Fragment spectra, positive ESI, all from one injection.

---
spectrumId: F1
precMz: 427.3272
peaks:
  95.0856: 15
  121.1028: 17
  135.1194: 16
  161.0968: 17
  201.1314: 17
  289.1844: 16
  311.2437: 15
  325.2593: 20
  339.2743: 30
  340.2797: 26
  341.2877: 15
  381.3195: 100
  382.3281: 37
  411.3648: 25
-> Losses from the precursor: CH2O2 to 381.3195. Tentative formulas, best first: C22H43N4O4+ (73% of fragment height). tR 8.1 min.

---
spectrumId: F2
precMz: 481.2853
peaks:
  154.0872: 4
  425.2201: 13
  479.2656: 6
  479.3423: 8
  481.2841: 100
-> Best ion formula, uncertain: C32H37N2O2+. A better scan would help confirm this. tR 8.3 min.
Candidates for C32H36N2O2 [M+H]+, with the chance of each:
4-[4-(4-butoxyanilino)phenyl]-N-(4-butoxyphenyl)aniline, CCCCOc1ccc(Nc2ccc(-c3ccc(Nc4ccc(OCCCC)cc4)cc3)cc2)cc1 (0.06)
CCCCn1c2cc3c(=O)c4c(C)cc(C)cc4n(CCCC)c3cc2c(=O)c2c(C)cc(C)cc21 (0.05)
2,5,9-tributyl-12H-quinolino[2,3-b]acridine-7,14-dione, CCCCc1ccc2[nH]c3cc4c(=O)c5cc(CCCC)ccc5n(CCCC)c4cc3c(=O)c2c1 (0.03)
other (0.86)
Assigned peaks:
154.0872 = C8H12NO2+
425.2201 = C28H29N2O2+ (C4H8 lost)
481.2841 = C32H37N2O2+ precursor

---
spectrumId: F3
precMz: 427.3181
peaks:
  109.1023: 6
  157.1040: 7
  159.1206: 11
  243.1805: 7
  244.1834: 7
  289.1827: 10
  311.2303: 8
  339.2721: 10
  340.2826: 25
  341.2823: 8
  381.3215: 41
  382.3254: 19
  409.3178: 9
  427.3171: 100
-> Composition C28H43O3+; not identified further. A better scan would help confirm this. tR 8.1 min.

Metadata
Source: Homo sapiens
Acquired on: maXis
Study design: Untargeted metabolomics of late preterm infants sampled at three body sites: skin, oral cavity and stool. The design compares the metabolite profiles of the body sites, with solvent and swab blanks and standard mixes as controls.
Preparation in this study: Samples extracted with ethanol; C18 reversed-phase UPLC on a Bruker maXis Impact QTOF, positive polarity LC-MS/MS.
Material: oral cavity swab
Clinical group: healthy late preterm infant
Method: C18 RP-UPLC maXis Impact positive mode
